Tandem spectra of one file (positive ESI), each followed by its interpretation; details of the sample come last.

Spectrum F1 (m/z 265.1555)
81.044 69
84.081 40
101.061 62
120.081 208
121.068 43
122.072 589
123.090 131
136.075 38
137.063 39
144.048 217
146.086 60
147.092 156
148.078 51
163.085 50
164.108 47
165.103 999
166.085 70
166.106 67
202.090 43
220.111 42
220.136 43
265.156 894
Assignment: Formula candidates: C14H21N2O3+ 0.50. RT = 0.8 min

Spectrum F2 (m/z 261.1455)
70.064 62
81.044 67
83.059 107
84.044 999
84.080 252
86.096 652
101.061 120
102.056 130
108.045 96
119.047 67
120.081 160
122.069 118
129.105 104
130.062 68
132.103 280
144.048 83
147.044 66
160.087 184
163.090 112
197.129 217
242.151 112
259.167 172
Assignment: Ion C11H21N2O5+, likely [M+H]+ of C11H20N2O5; structure open. RT = 0.7 min.
Annotated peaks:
  197.129: C10H17N2O2+ (CH2O2 + H2O lost)
  147.044: C9H7O2+
  132.103: C6H14NO2+
  120.081: C8H10N+
  108.045: C6H6NO+
  102.056: C4H8NO2+
  101.061: C5H9O2+
  86.096: C5H12N+
  84.080: C5H10N+
  84.044: C4H6NO+
  81.044: C4H5N2+
  70.064: C4H8N+
Possible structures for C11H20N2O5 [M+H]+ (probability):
  0.16 Glu-Leu, CC(C)CC(NC(=O)C(N)CCC(=O)O)C(=O)O
  0.08 gamma-Glu-Ile, CCC(C)C(NC(=O)CCC(N)C(=O)O)C(=O)O
  0.04 glutamylisoleucine, CCC(C)C(NC(=O)C(N)CCC(=O)O)C(=O)O
  0.72 not listed

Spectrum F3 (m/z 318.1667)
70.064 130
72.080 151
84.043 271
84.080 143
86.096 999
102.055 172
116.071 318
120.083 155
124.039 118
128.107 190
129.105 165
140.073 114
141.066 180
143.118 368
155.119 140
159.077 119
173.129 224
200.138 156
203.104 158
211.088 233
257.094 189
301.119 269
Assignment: Ion C13H24N3O6+, likely [M+H]+ of C13H23N3O6; structure open. A better scan would help confirm this. RT = 0.6 min.
Annotated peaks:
  203.104: C8H15N2O4+
  173.129: C8H17N2O2+
  159.077: C6H11N2O3+
  155.119: C8H15N2O+
  143.118: C7H15N2O+
  141.066: C6H9N2O2+
  128.107: C7H14NO+
  124.039: C6H6NO2+
  116.071: C5H10NO2+
  102.055: C4H8NO2+
  86.096: C5H12N+
  84.080: C5H10N+
  84.043: C4H6NO+
  72.080: C4H10N+

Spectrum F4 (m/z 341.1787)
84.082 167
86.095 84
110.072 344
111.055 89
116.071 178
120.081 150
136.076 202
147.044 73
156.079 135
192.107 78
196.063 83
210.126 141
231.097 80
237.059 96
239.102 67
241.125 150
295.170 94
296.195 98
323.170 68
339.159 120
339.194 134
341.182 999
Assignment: Neutral losses: H2O to 323.170. Small ions: 116.071 C5H10NO2+, 86.095 C5H12N+, 84.082 C5H10N+. RT = 0.9 min

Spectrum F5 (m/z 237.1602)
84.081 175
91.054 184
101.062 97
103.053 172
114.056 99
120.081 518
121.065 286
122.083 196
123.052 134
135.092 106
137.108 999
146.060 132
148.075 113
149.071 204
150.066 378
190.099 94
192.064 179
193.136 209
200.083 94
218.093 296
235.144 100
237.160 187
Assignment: Ion formula probably C13H21N2O2+. This spectrum alone may not be enough to confirm it. RT = 0.8 min.
Annotated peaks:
  237.160: C13H21N2O2+ precursor
  193.136: C11H17N2O+ (C2H4O lost)
  149.071: C8H9N2O+ (C5H12O lost)
  148.075: C9H10NO+ (C4H11NO lost)
  137.108: C8H13N2+
  135.092: C8H11N2+
  121.065: C8H9O+
  120.081: C8H10N+
  114.056: C5H8NO2+
  103.053: C8H7+
  91.054: C7H7+
  84.081: C5H10N+

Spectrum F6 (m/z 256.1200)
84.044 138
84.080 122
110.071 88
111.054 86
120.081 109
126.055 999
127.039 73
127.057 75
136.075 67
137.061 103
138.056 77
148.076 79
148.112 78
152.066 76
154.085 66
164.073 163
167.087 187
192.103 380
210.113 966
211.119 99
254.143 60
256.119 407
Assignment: Ion formula probably C12H18NO5+. RT = 0.6 min.
Annotated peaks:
  256.119: C12H18NO5+ precursor
  210.113: C11H16NO3+ (CH2O2 lost)
  192.103: C11H14NO2+ (CH2O2 + H2O lost)
  148.112: C10H14N+
  148.076: C9H10NO+
  138.056: C7H8NO2+
  137.061: C8H9O2+
  127.039: C6H7O3+
  126.055: C6H8NO2+
  120.081: C8H10N+
  84.080: C5H10N+
  84.044: C4H6NO+

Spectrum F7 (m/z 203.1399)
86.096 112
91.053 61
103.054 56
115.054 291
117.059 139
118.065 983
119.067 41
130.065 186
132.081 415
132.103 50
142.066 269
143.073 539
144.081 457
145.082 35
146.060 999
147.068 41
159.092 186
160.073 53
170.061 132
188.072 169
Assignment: The ion is C9H19N2O3+. Much of the strong signal is not assigned to this ion. RT = 0.7 min

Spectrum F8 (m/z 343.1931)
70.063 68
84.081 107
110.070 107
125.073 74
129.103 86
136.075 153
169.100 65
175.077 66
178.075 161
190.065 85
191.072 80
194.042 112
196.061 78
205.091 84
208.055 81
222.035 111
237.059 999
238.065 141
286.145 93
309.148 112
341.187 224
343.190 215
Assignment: Small ions: 84.081 C5H10N+. RT = 1.2 min

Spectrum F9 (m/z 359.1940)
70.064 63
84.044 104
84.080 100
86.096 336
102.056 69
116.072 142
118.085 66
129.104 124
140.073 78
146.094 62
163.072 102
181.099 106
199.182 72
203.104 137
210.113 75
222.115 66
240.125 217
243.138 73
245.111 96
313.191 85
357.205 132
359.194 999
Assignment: Small ions: 129.104 C6H13N2O+, 116.072 C5H10NO2+, 102.056 C4H8NO2+, 86.096 C5H12N+, 84.080 C5H10N+, 70.064 C4H8N+. RT = 1.1 min

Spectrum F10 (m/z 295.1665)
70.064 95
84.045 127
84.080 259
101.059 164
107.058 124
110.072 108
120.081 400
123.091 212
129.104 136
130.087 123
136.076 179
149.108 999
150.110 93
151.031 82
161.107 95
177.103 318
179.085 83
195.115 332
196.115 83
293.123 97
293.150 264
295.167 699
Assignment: Ion C15H23N2O4+, likely [M+H]+ of C15H22N2O4; structure open. A better scan would help confirm this. RT = 0.8 min.
Annotated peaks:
  295.167: C15H23N2O4+ precursor
  195.115: C10H15N2O2+
  179.085: C14H11+
  177.103: C10H13N2O+
  161.107: C10H13N2+
  149.108: C9H13N2+
  136.076: C8H10NO+
  130.087: C6H12NO2+
  129.104: C6H13N2O+
  123.091: C7H11N2+
  120.081: C8H10N+
  84.080: C5H10N+
  84.045: C4H6NO+
  70.064: C4H8N+

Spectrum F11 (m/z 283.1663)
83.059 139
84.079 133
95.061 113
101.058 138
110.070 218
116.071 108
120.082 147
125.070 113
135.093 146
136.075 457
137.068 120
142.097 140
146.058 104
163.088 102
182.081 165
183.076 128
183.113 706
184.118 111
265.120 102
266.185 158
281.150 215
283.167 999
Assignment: Ion formula probably C14H23N2O4+. A better scan would help confirm this. RT = 0.8 min.
Annotated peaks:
  283.167: C14H23N2O4+ precursor
  183.113: C9H15N2O2+
  183.076: C8H11N2O3+
  182.081: C9H12NO3+
  163.088: C9H11N2O+
  136.075: C8H10NO+
  135.093: C8H11N2+
  125.070: C6H9N2O+
  120.082: C8H10N+
  116.071: C5H10NO2+
  95.061: C5H7N2+

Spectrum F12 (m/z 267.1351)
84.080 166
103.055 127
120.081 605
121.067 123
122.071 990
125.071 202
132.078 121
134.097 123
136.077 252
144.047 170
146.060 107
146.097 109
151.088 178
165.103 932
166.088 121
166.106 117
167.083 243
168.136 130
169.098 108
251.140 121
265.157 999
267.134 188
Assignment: Ion formula probably C13H19N2O4+. RT = 0.9 min.
Annotated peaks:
  267.134: C13H19N2O4+ precursor
  169.098: C8H13N2O2+ (C5H6O2 lost)
  167.083: C8H11N2O2+
  166.088: C9H12NO2+
  165.103: C9H13N2O+
  151.088: C8H11N2O+
  146.097: C10H12N+
  146.060: C9H8NO+
  136.077: C8H10NO+
  134.097: C9H12N+
  125.071: C6H9N2O+
  120.081: C8H10N+
  103.055: C8H7+
  84.080: C5H10N+
Possible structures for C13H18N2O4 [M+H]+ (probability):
  0.18 H-Thr-Phe-OH, CC(O)C(N)C(=O)NC(Cc1ccccc1)C(=O)O
  0.82 not listed

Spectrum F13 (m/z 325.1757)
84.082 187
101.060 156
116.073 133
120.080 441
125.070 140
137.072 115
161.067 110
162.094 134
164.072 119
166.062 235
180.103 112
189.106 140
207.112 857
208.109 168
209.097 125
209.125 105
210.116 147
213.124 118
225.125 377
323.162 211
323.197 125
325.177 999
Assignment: Small ions: 84.082 C5H10N+. Formula candidates: C16H25N2O5+ 0.08. RT = 1.0 min

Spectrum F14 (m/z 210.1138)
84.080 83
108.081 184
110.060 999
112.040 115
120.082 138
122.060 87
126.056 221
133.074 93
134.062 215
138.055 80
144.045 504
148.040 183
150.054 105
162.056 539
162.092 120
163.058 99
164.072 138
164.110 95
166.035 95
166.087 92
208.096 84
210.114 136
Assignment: Ion C11H16NO3+, likely [M+H]+ of C11H15NO3; structure open. A better scan would help confirm this. RT = 0.5 min.
Annotated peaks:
  210.114: C11H16NO3+ precursor
  166.087: C9H12NO2+ (C2H4O lost)
  164.072: C9H10NO2+ (C2H6O lost)
  162.092: C10H12NO+ (CH4O2 lost)
  162.056: C9H8NO2+ (C2H8O lost)
  148.040: C8H6NO2+ (C3H10O lost)
  144.045: C9H6NO+ (C2H10O2 lost)
  138.055: C7H8NO2+ (C4H8O lost)
  134.062: C8H8NO+ (C3H8O2 lost)
  126.056: C6H8NO2+ (C5H8O lost)
  122.060: C7H8NO+ (C4H8O2 lost)
  120.082: C8H10N+ (C3H6O3 lost)
  112.040: C5H6NO2+ (C6H10O lost)
  110.060: C6H8NO+
  108.081: C7H10N+
  84.080: C5H10N+
Possible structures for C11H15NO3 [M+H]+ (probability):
  0.19 p-Lactophenetide, CCOc1ccc(NC(=O)C(C)O)cc1
  0.03 N-[4-(3-hydroxypropoxy)phenyl]acetamide, CC(=O)Nc1ccc(OCCCO)cc1
  0.78 not listed

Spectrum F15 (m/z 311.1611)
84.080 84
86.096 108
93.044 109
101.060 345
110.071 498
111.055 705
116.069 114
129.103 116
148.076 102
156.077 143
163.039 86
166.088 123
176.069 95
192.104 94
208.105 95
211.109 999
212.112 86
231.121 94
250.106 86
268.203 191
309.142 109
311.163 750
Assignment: Small ions: 86.096 C5H12N+, 84.080 C5H10N+. RT = 1.0 min

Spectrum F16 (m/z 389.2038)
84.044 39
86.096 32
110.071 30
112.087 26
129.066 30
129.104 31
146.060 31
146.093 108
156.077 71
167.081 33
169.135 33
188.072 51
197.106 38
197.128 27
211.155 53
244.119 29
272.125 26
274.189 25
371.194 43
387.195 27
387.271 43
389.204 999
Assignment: Ion formula probably C16H29N4O7+. Another ion of the same compound would help confirm this. RT = 0.8 min.
Annotated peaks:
  389.204: C16H29N4O7+ precursor
  371.194: C16H27N4O6+ (H2O lost)
  272.125: C11H18N3O5+
  244.119: C11H18NO5+
  211.155: C10H19N4O+
  188.072: C11H10NO2+
  169.135: C9H17N2O+
  156.077: C6H10N3O2+
  146.093: C5H12N3O2+
  146.060: C9H8NO+
  129.066: C5H9N2O2+
  112.087: C5H10N3+
  110.071: C5H8N3+
  86.096: C5H12N+
  84.044: C4H6NO+

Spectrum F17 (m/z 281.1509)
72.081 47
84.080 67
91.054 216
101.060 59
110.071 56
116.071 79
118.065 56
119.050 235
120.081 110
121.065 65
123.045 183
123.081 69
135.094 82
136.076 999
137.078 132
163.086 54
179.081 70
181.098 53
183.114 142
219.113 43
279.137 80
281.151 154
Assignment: [M+H]+ of C14H20N2O4; a weak lead is Tyrosyl-Valine, CC(C)C(NC(=O)C(N)Cc1ccc(O)cc1)C(=O)O or something close to it. RT = 0.6 min.
Annotated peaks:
  281.151: C14H21N2O4+ precursor
  219.113: C12H15N2O2+ (C2H6O2 lost)
  183.114: C9H15N2O2+ (C5H6O2 lost)
  181.098: C9H13N2O2+
  179.081: C9H11N2O2+
  136.076: C8H10NO+
  123.081: C8H11O+
  123.045: C7H7O2+
  121.065: C8H9O+
  120.081: C8H10N+
  119.050: C8H7O+
  118.065: C8H8N+
  116.071: C5H10NO2+
  101.060: C5H9O2+
  91.054: C7H7+
  84.080: C5H10N+
  72.081: C4H10N+
Possible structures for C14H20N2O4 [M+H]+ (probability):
  0.51 Tyrosyl-Valine, CC(C)C(NC(=O)C(N)Cc1ccc(O)cc1)C(=O)O
  0.04 Val-Tyr, CC(C)C(N)C(=O)NC(Cc1ccc(O)cc1)C(=O)O
  0.45 not listed

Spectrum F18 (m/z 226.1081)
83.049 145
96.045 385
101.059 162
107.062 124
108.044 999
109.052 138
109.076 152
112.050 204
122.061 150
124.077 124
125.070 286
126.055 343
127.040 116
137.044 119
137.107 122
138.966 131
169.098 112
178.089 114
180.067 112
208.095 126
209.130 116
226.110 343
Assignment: Ion C11H16NO4+, likely [M+H]+ of C11H15NO4; structure open. RT = 0.3 min.
Annotated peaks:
  226.110: C11H16NO4+ precursor
  180.067: C9H10NO3+ (C2H6O lost)
  127.040: C6H7O3+ (C5H9NO lost)
  126.055: C6H8NO2+
  124.077: C7H10NO+
  122.061: C7H8NO+
  108.044: C6H6NO+
  101.059: C5H9O2+
  96.045: C5H6NO+
  83.049: C5H7O+

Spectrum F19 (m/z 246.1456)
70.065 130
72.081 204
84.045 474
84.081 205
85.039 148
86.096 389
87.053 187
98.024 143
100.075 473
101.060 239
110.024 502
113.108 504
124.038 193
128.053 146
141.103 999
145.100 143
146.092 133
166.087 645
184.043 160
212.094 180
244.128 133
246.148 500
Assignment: Small ions: 113.108 C6H13N2+, 110.024 C5H4NO2+, 98.024 C4H4NO2+, 86.096 C5H12N+, 85.039 C3H5N2O+, 84.081 C5H10N+, 84.045 C4H6NO+, 72.081 C4H10N+, 70.065 C4H8N+. Formula candidates: C10H20N3O4+ 0.27. RT = 0.5 min

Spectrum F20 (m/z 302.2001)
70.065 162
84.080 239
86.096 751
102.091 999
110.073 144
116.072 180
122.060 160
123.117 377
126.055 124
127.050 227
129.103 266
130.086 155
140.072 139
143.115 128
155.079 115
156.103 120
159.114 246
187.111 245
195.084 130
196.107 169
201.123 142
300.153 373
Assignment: Ion formula probably C15H28NO5+. A better scan would help confirm this. RT = 0.7 min.
Annotated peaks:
  187.111: C13H15O+
  156.103: C8H14NO2+
  140.072: C7H10NO2+
  130.086: C6H12NO2+
  126.055: C6H8NO2+
  123.117: C9H15+
  122.060: C7H8NO+
  116.072: C5H10NO2+
  102.091: C5H12NO+
  86.096: C5H12N+
  84.080: C5H10N+
  70.065: C4H8N+
Possible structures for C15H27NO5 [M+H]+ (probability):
  0.09 CCON1C(C)(C)CC(OC(=O)CCC(=O)O)CC1(C)C
  0.04 CC1(C)CC(OC(=O)CCC(=O)O)CC(C)(C)N1CCO
  0.87 not listed

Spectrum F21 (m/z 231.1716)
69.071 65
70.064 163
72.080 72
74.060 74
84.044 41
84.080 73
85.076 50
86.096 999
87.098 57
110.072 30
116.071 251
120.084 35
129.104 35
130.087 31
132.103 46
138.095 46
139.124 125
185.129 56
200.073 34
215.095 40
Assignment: [M+H]+ of C11H22N2O3; a weak lead is H-Ile-Val-OH, CCC(C)C(N)C(=O)NC(C(=O)O)C(C)C or something close to it. RT = 0.7 min.
Annotated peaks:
  185.129: C9H17N2O2+ (C2H6O lost)
  139.124: C8H15N2+ (C3H8O3 lost)
  132.103: C6H14NO2+ (C5H9NO lost)
  116.071: C5H10NO2+
  86.096: C5H12N+
  85.076: C4H9N2+
  84.044: C4H6NO+
  74.060: C3H8NO+
  72.080: C4H10N+
  69.071: C5H9+
Possible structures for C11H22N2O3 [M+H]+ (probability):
  0.11 H-Ile-Val-OH, CCC(C)C(N)C(=O)NC(C(=O)O)C(C)C
  0.09 Leucylvaline, CC(C)CC(N)C(=O)NC(C(=O)O)C(C)C
  0.80 not listed

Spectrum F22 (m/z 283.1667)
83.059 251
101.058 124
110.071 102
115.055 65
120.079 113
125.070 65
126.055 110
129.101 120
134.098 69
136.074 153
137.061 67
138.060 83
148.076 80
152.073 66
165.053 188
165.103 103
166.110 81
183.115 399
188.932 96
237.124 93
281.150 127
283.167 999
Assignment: Neutral losses: C2H6O to 237.124. Small ions: 137.061 C8H9O2+, 134.098 C9H12N+, 115.055 C9H7+. RT = 1.2 min

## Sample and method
Organism: Homo sapiens
Instrument: maXis
Sample: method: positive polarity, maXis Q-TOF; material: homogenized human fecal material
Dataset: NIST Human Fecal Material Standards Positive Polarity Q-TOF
